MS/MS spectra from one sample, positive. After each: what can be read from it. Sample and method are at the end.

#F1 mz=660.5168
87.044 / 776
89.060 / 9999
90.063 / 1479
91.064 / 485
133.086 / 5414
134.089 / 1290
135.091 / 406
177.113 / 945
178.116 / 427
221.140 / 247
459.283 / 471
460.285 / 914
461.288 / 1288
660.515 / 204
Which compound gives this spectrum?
Ion formula probably C33H72NO11+. What was isolated is the M+2 isotope of that ion. (p = 0.54). Retention 11.9 min.

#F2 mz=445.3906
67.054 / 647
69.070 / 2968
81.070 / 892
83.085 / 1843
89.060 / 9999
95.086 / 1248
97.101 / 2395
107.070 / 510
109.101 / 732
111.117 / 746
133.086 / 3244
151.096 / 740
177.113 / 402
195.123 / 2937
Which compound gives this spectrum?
Tentatively 2-[2-[2-(2-octadec-9-enoxyethoxy)ethoxy]ethoxy]ethanol, CCCCCCCCC=CCCCCCCCCOCCOCCOCCOCCO or a related isomer (C26H52O5, [M+H]+). Likely class: Organooxygen compounds. (p = 0.59). Retention 12.2 min.
Chance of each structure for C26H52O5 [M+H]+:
2-[2-[2-(2-octadec-9-enoxyethoxy)ethoxy]ethoxy]ethanol, CCCCCCCCC=CCCCCCCCCOCCOCCOCCOCCO: 0.59
something else: 0.41
Annotated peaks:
m/z 67.054 C5H7+
m/z 69.070 C5H9+
m/z 81.070 C6H9+
m/z 83.085 C6H11+
m/z 95.086 C7H11+
m/z 97.101 C7H13+
m/z 107.070 C4H11O3+
m/z 109.101 C8H13+
m/z 111.117 C8H15+
m/z 151.096 C6H15O4+
m/z 195.123 C8H19O5+

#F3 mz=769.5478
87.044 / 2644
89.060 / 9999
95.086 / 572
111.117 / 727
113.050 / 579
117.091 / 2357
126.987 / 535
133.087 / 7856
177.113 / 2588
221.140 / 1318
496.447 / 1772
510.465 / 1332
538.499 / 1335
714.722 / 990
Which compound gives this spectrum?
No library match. No formula scored well. Low-mass fragments fit 117.091 C6H13O2+, 111.117 C8H15+, 89.060 C4H9O2+, 87.044 C4H7O2+. Possible markers: 89.060 (polyethylene glycol unit). Retention 12.5 min.

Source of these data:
Species: Burkholderia
Instrument: Orbitrap ID-X
Sample: method: Orbitrap ID-X LC-MS/MS; medium: 2S4G; extract: butanol
Title: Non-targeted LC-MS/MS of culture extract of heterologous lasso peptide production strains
